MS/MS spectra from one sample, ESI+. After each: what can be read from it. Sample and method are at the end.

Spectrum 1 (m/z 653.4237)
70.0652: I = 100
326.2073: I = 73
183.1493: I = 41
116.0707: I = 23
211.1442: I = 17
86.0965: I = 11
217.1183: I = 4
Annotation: Ion formula probably C32H57N6O8+. Observed at 3.4 min.
Peaks:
- 70.0652 = C4H8N+
- 86.0965 = C5H12N+
- 116.0707 = C5H10NO2+
- 183.1493 = C10H19N2O+
- 211.1442 = C11H19N2O2+
- 326.2073 = C16H28N3O4+

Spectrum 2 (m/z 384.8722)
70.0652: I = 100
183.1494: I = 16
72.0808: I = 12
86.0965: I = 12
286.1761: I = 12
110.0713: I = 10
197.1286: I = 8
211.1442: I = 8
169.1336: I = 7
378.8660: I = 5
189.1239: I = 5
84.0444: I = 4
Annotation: Fragments with one fitting formula: 169.1336 C9H17N2O+, 110.0713 C5H8N3+, 86.0965 C5H12N+, 72.0808 C4H10N+, 70.0652 C4H8N+. Often a marker: 70.0652 (proline immonium); isomers are possible. Formula: undetermined. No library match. Observed at 3.4 min.

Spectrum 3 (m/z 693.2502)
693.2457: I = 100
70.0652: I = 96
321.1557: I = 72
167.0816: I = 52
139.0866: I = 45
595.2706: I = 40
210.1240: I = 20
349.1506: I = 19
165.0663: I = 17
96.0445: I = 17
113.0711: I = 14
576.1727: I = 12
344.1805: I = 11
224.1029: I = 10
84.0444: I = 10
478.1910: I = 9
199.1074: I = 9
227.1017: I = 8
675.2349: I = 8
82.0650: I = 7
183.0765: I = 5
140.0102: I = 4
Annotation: Ion formula probably C26H42N6O14P+. Observed at 3.3 min.
Peaks:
- 70.0652 = C4H8N+
- 82.0650 = C5H8N+
- 84.0444 = C4H6NO+
- 96.0445 = C5H6NO+
- 113.0711 = C5H9N2O+
- 139.0866 = C7H11N2O+
- 140.0102 = C2H7NO4P+
- 165.0663 = C8H9N2O2+
- 167.0816 = C8H11N2O2+
- 183.0765 = C8H11N2O3+
- 210.1240 = C10H16N3O2+
- 224.1029 = C10H14N3O3+
- 595.2706 = C26H39N6O10+ loss of H3PO4
- 693.2457 = C26H42N6O14P+ (precursor)

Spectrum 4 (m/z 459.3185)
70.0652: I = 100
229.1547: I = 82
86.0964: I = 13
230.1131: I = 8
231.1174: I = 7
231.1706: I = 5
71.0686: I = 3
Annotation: Ion formula probably C22H43N4O6+. The call may need more than this one scan. Observed at 2.9 min.
Peaks:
- 70.0652 = C4H8N+
- 86.0964 = C5H12N+
- 229.1547 = C11H21N2O3+
- 230.1131 = C9H16N3O4+
- 231.1174 = C18H15+
- 231.1706 = C11H23N2O3+

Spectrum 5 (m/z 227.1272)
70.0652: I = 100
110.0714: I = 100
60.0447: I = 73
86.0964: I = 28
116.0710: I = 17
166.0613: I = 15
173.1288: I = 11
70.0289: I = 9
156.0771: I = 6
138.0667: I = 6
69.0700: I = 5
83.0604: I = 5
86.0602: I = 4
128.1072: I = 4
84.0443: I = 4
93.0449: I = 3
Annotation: Fragments with one fitting formula: 173.1288 C8H17N2O2+, 110.0714 C5H8N3+, 86.0964 C5H12N+, 83.0604 C4H7N2+, 70.0652 C4H8N+, 69.0700 C5H9+, 60.0447 C2H6NO+. Often a marker: 110.0714 (histidine immonium), 86.0964 (leucine or isoleucine immonium), 70.0652 (proline immonium); isomers are possible. Formula: undetermined. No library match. Observed at 2.8 min.

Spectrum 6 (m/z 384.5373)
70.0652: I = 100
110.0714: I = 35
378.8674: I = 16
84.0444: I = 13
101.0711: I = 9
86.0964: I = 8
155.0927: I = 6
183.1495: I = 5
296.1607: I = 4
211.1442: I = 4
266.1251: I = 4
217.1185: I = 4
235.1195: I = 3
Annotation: Fragments with one fitting formula: 155.0927 C6H11N4O+, 110.0714 C5H8N3+, 101.0711 C4H9N2O+, 86.0964 C5H12N+, 84.0444 C4H6NO+, 70.0652 C4H8N+. Often a marker: 110.0714 (histidine immonium), 70.0652 (proline immonium); isomers are possible. Formula: undetermined. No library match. Observed at 3.4 min.

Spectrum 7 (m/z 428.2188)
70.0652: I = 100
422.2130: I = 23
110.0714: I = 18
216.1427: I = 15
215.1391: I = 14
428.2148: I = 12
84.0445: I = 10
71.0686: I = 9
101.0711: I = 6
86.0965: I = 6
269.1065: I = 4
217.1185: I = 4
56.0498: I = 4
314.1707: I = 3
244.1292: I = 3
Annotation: Fragments with one fitting formula: 110.0714 C5H8N3+, 101.0711 C4H9N2O+, 86.0965 C5H12N+, 84.0445 C4H6NO+, 70.0652 C4H8N+. Often a marker: 110.0714 (histidine immonium), 70.0652 (proline immonium); isomers are possible. Formula: undetermined. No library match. Observed at 3.4 min.

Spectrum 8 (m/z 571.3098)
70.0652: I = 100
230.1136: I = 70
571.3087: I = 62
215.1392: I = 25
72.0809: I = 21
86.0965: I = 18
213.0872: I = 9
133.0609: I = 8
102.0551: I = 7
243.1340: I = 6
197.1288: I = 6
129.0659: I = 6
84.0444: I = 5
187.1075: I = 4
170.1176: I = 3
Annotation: Ranked ion formulas (unconfirmed): C25H43N6O9+ 0.58. Top candidate: [M+H]+ of C25H42N6O9. If C25H43N6O9+: main product ions: 243.1340 C11H19N2O4+, 230.1136 C9H16N3O4+, 215.1392 C10H19N2O3+, 213.0872 C9H13N2O4+, 197.1288 C10H17N2O2+, 133.0609 C4H9N2O3+, 129.0659 C5H9N2O2+, 102.0551 C4H8NO2+, 86.0965 C5H12N+, 84.0444 C4H6NO+, 72.0809 C4H10N+, 70.0652 C4H8N+. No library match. Observed at 3.5 min.

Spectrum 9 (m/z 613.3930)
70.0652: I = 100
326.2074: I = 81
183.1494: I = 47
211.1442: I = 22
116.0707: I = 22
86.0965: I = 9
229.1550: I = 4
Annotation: Fragments with one fitting formula: 116.0707 C5H10NO2+, 86.0965 C5H12N+, 70.0652 C4H8N+. Often a marker: 70.0652 (proline immonium); isomers are possible. Formula: undetermined. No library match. Observed at 3.5 min.

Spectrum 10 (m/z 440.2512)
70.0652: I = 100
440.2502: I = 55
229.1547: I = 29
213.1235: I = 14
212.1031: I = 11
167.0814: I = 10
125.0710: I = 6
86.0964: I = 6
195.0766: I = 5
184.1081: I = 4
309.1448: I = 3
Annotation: Ion C20H34N5O6+, likely [M+H]+ of C20H33N5O6; structure open. A better scan would help confirm this. Observed at 3.3 min.
Peaks:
- 70.0652 = C4H8N+
- 86.0964 = C5H12N+
- 125.0710 = C6H9N2O+
- 167.0814 = C8H11N2O2+
- 195.0766 = C9H11N2O3+
- 212.1031 = C9H14N3O3+
- 213.1235 = C10H17N2O3+
- 229.1547 = C11H21N2O3+
- 440.2502 = C20H34N5O6+ (precursor)
Structure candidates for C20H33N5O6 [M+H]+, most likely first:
- CCC(C)C(NC(=O)C(N)CC(N)=O)C(=O)N1CCCC1C(=O)N1CCCC1C(=O)O (in silico), p=0.13
- something else, p=0.87

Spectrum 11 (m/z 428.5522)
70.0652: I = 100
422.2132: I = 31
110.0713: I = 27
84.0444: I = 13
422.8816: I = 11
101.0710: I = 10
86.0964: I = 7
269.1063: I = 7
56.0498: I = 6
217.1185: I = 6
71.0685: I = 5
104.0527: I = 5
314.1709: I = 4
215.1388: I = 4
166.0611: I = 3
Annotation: Fragments with one fitting formula: 110.0713 C5H8N3+, 101.0710 C4H9N2O+, 86.0964 C5H12N+, 84.0444 C4H6NO+, 70.0652 C4H8N+, 56.0498 C3H6N+. Often a marker: 110.0713 (histidine immonium), 70.0652 (proline immonium); isomers are possible. Formula: undetermined. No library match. Observed at 3.4 min.

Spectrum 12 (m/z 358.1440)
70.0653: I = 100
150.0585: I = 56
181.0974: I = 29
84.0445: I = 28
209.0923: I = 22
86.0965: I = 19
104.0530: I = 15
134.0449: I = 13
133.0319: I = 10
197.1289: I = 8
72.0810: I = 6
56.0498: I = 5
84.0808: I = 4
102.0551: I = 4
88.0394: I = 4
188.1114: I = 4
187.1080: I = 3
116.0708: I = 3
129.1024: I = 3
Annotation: Ion C15H24N3O5S+, likely [M+H]+ of C15H23N3O5S; structure open. Observed at 3.2 min.
Peaks:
- 56.0498 = C3H6N+
- 70.0653 = C4H8N+
- 72.0810 = C4H10N+
- 84.0445 = C4H6NO+
- 84.0808 = C5H10N+
- 86.0965 = C5H12N+
- 102.0551 = C4H8NO2+
- 104.0530 = C4H10NS+
- 133.0319 = C5H9O2S+
- 134.0449 = C4H8NO4+
- 150.0585 = C5H12NO2S+
- 181.0974 = C9H13N2O2+ loss of C6H11NO3S
- 197.1289 = C10H17N2O2+ loss of C5H7NO3S
- 209.0923 = C10H13N2O3+ loss of C5H11NO2S
Structure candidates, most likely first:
- Glu-Pro-Met, CSCCC(NC(=O)C1CCCN1C(=O)C(N)CCC(=O)O)C(=O)O as [M+H-H2O]+, p=0.12
- CSCCC(NC(=O)C1CCCN1C(=O)C1CCC(=O)N1)C(=O)O as [M+H]+ (in silico), p=0.12
- something else, p=0.76

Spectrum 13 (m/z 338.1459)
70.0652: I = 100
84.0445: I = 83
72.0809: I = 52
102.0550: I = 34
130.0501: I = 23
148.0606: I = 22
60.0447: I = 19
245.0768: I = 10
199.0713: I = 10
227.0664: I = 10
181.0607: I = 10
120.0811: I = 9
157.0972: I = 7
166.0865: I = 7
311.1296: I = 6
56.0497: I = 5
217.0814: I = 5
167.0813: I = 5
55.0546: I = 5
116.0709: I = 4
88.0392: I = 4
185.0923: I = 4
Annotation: Ranked ion formulas (unconfirmed): C14H20N5O5+ 0.83. Top candidate: [M+H]+ of C14H19N5O5. If C14H20N5O5+: fragments: 227.0664 C9H11N2O5+, 217.0814 C8H13N2O5+, 199.0713 C8H11N2O4+, 181.0607 C8H9N2O3+, 167.0813 C8H11N2O2+, 166.0865 C9H12NO2+, 157.0972 C7H13N2O2+, 148.0606 C5H10NO4+, 130.0501 C5H8NO3+, 120.0811 C8H10N+, 116.0709 C5H10NO2+, 102.0550 C4H8NO2+, 88.0392 C3H6NO2+, 84.0445 C4H6NO+, 72.0809 C4H10N+, 70.0652 C4H8N+, 60.0447 C2H6NO+, 56.0497 C3H6N+, 55.0546 C4H7+. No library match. Observed at 3.0 min.

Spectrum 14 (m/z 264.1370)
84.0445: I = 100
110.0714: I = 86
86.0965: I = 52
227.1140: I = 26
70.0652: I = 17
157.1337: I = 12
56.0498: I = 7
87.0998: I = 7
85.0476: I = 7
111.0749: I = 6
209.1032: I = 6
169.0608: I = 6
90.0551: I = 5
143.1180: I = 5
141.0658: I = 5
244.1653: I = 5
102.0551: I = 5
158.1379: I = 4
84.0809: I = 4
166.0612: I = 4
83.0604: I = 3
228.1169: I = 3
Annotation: Fragments with one fitting formula: 157.1337 C8H17N2O+, 143.1180 C7H15N2O+, 90.0551 C3H8NO2+, 86.0965 C5H12N+, 84.0445 C4H6NO+, 70.0652 C4H8N+, 56.0498 C3H6N+. Often a marker: 86.0965 (leucine or isoleucine immonium), 84.0445 (glutamate or glutamine fragment), 70.0652 (proline immonium); isomers are possible. Formula: undetermined. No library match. Observed at 2.8 min.

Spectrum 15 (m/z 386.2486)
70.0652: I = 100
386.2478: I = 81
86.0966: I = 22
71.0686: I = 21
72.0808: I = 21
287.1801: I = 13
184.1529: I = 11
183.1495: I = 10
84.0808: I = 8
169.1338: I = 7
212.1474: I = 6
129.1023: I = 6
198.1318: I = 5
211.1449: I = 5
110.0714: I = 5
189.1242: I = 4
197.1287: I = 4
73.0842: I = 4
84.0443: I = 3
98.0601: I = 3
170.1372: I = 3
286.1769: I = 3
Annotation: Ion C18H33N4O5+, likely [M+H]+ of C18H32N4O5; structure open. The selected precursor is its M+1 isotope peak. Observed at 3.5 min.

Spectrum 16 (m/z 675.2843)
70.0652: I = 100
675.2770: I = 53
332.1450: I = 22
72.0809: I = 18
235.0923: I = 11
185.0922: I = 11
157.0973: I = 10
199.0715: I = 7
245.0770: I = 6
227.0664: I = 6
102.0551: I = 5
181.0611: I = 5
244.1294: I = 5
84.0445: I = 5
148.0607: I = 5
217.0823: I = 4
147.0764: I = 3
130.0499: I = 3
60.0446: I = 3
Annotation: Fragments with one fitting formula: 157.0973 C7H13N2O2+, 102.0551 C4H8NO2+, 72.0809 C4H10N+, 70.0652 C4H8N+. Often a marker: 70.0652 (proline immonium); isomers are possible. Ranked ion formulas (unconfirmed): C26H47N2O18+ 0.20. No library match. Observed at 3.1 min.

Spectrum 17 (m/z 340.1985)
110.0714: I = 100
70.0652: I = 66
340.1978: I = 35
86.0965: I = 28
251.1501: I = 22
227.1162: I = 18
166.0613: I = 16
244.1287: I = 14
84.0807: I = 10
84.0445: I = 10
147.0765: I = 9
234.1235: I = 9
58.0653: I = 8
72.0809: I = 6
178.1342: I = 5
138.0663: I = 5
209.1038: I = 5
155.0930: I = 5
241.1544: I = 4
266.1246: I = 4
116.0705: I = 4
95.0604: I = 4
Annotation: Tentatively CC(C)CC(N)C(=O)NC(Cc1cnc[nH]1)C(=O)NC(C)C(=O)O or a related isomer (C15H25N5O4, [M+H]+). Observed at 2.9 min.
Peaks:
- 58.0653 = C3H8N+
- 70.0652 = C4H8N+
- 72.0809 = C4H10N+
- 84.0445 = C4H6NO+
- 84.0807 = C5H10N+
- 86.0965 = C5H12N+
- 110.0714 = C5H8N3+
- 138.0663 = C6H8N3O+
- 147.0765 = C5H11N2O3+ loss of C10H15N3O
- 155.0930 = C6H11N4O+ loss of C9H15NO3
- 166.0613 = C7H8N3O2+ loss of C8H18N2O2
- 178.1342 = C10H16N3+ loss of C5H10N2O4
- 209.1038 = C9H13N4O2+ loss of C6H13NO2
- 234.1235 = C12H16N3O2+ loss of C3H10N2O2
- 241.1544 = C12H21N2O3+ loss of C3H5N3O
- 244.1287 = C10H18N3O4+ loss of C5H8N2
- 251.1501 = C12H19N4O2+ loss of C3H7NO2
- 340.1978 = C15H26N5O4+ (precursor)

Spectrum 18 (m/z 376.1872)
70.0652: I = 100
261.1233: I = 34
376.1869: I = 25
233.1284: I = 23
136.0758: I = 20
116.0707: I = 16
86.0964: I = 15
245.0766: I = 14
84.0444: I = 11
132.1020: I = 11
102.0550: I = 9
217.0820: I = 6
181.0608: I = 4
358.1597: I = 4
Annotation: Tentatively Pro-Tyr-Pro, O=C(NC(Cc1ccc(O)cc1)C(=O)N1CCCC1C(=O)O)C1CCCN1 or a related isomer (C19H25N3O5, [M+H]+). Observed at 3.0 min.
Peaks:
- 70.0652 = C4H8N+
- 84.0444 = C4H6NO+
- 86.0964 = C5H12N+
- 102.0550 = C4H8NO2+
- 116.0707 = C5H10NO2+
- 132.1020 = C6H14NO2+
- 136.0758 = C8H10NO+
- 181.0608 = C8H9N2O3+ loss of C11H17NO2
- 217.0820 = C8H13N2O5+ loss of C11H13N
- 233.1284 = C13H17N2O2+ loss of C6H9NO3
- 261.1233 = C14H17N2O3+ loss of C5H9NO2
- 376.1869 = C19H26N3O5+ (precursor)
Structure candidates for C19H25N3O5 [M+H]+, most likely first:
- Pro-Tyr-Pro, O=C(NC(Cc1ccc(O)cc1)C(=O)N1CCCC1C(=O)O)C1CCCN1, p=0.67
- something else, p=0.33

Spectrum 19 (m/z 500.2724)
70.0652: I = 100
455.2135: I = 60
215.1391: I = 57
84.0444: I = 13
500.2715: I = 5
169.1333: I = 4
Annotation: Ion formula probably C22H38N5O8+. This ion alone may not settle the call. Observed at 3.3 min.
Peaks:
- 70.0652 = C4H8N+
- 84.0444 = C4H6NO+
- 215.1391 = C10H19N2O3+
- 455.2135 = C20H31N4O8+ loss of C2H7N
- 500.2715 = C22H38N5O8+ (precursor)

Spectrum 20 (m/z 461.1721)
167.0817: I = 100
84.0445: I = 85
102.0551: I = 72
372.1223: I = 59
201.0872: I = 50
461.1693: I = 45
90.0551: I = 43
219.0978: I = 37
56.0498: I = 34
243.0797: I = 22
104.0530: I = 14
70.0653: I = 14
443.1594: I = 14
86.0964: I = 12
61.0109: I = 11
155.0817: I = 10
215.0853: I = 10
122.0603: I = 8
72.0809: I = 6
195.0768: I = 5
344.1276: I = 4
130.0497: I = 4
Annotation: Ion C18H29N4O8S+, likely [M+H]+ of C18H28N4O8S; structure open. Observed at 3.1 min.
Peaks:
- 56.0498 = C3H6N+
- 61.0109 = C2H5S+
- 70.0653 = C4H8N+
- 72.0809 = C4H10N+
- 84.0445 = C4H6NO+
- 86.0964 = C5H12N+
- 90.0551 = C3H8NO2+
- 102.0551 = C4H8NO2+
- 104.0530 = C4H10NS+
- 122.0603 = C7H8NO+
- 155.0817 = C7H11N2O2+
- 167.0817 = C8H11N2O2+
- 195.0768 = C9H11N2O3+
- 201.0872 = C8H13N2O4+
- 219.0978 = C8H15N2O5+
- 344.1276 = C14H22N3O5S+ loss of C4H7NO3
- 372.1223 = C15H22N3O6S+ loss of C3H7NO2
- 443.1594 = C18H27N4O7S+ loss of H2O
- 461.1693 = C18H29N4O8S+ (precursor)
Structure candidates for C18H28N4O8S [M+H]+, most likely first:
- CSCCC(NC(=O)C1CCC(=O)N1)C(=O)NC(CCC(=O)O)C(=O)NC(C)C(=O)O (in silico), p=0.13
- something else, p=0.87

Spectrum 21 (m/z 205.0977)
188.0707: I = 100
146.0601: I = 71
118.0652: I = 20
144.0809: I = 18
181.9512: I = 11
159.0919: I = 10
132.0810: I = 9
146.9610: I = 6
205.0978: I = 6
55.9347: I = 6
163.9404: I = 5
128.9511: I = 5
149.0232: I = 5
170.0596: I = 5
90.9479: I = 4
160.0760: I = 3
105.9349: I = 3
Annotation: Ion C11H13N2O2+, likely [M+H]+ of C11H12N2O2; structure open. Observed at 2.8 min.
Peaks:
- 118.0652 = C8H8N+ loss of C3H5NO2
- 132.0810 = C9H10N+ loss of C2H3NO2
- 144.0809 = C10H10N+ loss of CH3NO2
- 146.0601 = C9H8NO+ loss of C2H5NO
- 159.0919 = C10H11N2+ loss of CH2O2
- 170.0596 = C11H8NO+ loss of H2O + NH3
- 188.0707 = C11H10NO2+ loss of NH3
- 205.0978 = C11H13N2O2+ (precursor)
Structure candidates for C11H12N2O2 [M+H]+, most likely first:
- Tryptophan, NC(Cc1c[nH]c2ccccc12)C(=O)O, p=0.30
- something else, p=0.70

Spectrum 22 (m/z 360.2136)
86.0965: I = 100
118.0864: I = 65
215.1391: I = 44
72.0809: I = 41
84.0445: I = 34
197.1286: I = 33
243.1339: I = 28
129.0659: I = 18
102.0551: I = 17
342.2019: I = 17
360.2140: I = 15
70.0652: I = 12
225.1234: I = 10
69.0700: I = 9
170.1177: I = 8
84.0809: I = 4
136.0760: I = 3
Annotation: Tentatively Glu-Ile-Val, CCC(C)C(NC(=O)C(N)CCC(=O)O)C(=O)NC(C(=O)O)C(C)C or a related isomer (C16H29N3O6, [M+H]+). Class: Polypeptides. Observed at 3.4 min.
Peaks:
- 69.0700 = C5H9+
- 70.0652 = C4H8N+
- 72.0809 = C4H10N+
- 84.0445 = C4H6NO+
- 84.0809 = C5H10N+
- 86.0965 = C5H12N+
- 102.0551 = C4H8NO2+
- 118.0864 = C5H12NO2+
- 129.0659 = C5H9N2O2+
- 170.1177 = C9H16NO2+ loss of C7H14N2O4
- 197.1286 = C10H17N2O2+ loss of C6H13NO4
- 215.1391 = C10H19N2O3+ loss of C6H11NO3
- 225.1234 = C11H17N2O3+ loss of C5H13NO3
- 243.1339 = C11H19N2O4+ loss of C5H11NO2
- 342.2019 = C16H28N3O5+ loss of H2O
- 360.2140 = C16H30N3O6+ (precursor)
Structure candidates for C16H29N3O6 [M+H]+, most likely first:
- Glu-Ile-Val, CCC(C)C(NC(=O)C(N)CCC(=O)O)C(=O)NC(C(=O)O)C(C)C, p=0.34
- Glu-Leu-Val, CC(C)CC(NC(=O)C(N)CCC(=O)O)C(=O)NC(C(=O)O)C(C)C, p=0.09
- something else, p=0.57

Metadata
Organism: Pseudomonas aeruginosa
MS platform: Q Exactive
This injection: material: culture; health: cystic fibrosis clinical isolate; medium: Lysogeny Broth (LB); extract: ethyl acetate then methanol; strain: isolate VVP11
Project: P aeruginosa specialized metabolome
MassIVE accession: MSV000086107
